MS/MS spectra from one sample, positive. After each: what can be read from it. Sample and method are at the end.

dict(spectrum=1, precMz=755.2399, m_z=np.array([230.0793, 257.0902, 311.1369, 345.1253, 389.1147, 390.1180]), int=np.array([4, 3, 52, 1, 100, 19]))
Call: Ion formula probably C34H44N4NaO10S2+. Another ion of the same compound would help confirm this. Retention 6.6 min.

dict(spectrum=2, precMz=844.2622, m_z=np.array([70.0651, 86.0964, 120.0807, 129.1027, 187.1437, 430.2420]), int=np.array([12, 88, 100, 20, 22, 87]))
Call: By mass alone: 129.1027 C6H13N2O+, 120.0807 C8H10N+, 86.0964 C5H12N+, 70.0651 C4H8N+. Commonly read as 120.0807 (phenylalanine immonium), 86.0964 (leucine or isoleucine immonium), though other structures fit. Retention 9.4 min.

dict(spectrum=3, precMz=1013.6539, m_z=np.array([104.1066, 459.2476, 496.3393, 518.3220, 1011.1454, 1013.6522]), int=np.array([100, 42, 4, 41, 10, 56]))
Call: Probably LPC 16:0, C24H50NO7P, as [2M+Na]+. Another ion of the same compound would help confirm this. Retention 11.7 min.
Fragment ions: 1013.6522: precursor; 104.1066: C5H14NO+

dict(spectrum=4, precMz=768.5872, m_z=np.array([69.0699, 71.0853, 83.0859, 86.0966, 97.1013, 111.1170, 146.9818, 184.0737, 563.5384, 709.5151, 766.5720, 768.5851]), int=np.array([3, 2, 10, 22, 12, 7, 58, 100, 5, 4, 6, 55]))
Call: Probably PC O-36:4, C44H82NO7P, as [M+H]+. Retention 15.9 min.
Fragment ions: 768.5851: precursor; 709.5151: C41H74O7P+ loss of C3H9N; 563.5384: C37H71O3+; 111.1170: C8H15+; 97.1013: C7H13+; 86.0966: C5H12N+; 83.0859: C6H11+

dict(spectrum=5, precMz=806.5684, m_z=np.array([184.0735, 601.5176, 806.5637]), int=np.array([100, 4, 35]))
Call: Composition C46H81NO8P+; not identified further. Likely class: Glycerophospholipids. A better scan would help confirm this. Retention 16.1 min.
Fragment ions: 806.5637: precursor; 601.5176: C39H69O4+

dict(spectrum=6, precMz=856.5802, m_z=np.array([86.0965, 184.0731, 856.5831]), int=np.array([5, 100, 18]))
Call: Ion formula probably C50H83NO8P+. Likely class: Glycerophospholipids. Retention 20.3 min.
Fragment ions: 856.5831: precursor; 86.0965: C5H12N+

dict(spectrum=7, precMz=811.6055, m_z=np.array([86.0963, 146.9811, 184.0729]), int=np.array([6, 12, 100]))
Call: A weak lead: PC 38:4, C46H84NO8P, [M+H]+. What was isolated is the M+1 isotope of that ion. Retention 20.3 min.

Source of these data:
Organism: Mus musculus
MS platform: impact II
Preparation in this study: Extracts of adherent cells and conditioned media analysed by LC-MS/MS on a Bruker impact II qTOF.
Sample: time: 3 h post exposure; treatment: exposed to B. thailandensis; strain: LA-4; material: cells
Title: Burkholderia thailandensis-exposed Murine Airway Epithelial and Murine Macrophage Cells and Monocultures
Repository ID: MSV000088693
